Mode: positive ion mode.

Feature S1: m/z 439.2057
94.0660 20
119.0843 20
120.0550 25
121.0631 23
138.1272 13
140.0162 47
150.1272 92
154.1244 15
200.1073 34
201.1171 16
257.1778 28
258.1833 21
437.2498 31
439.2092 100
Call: By mass alone: 150.1272 C10H16N+, 138.1272 C9H16N+, 120.0550 C6H6N3+. Formula: undetermined. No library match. Observed at 4.3 min.

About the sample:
Sample origin: Homo sapiens
MS platform: maXis
Study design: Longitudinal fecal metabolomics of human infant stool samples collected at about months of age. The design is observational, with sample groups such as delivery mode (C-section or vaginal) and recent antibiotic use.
Clinical group: vaginal birth
Extract: 90% EtOH
Material: stool
Treatment: antibiotic use within <6 months
Project: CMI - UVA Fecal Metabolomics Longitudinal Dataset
Keywords: CMI, GNPS, Fecal, Metabolomics
Accession: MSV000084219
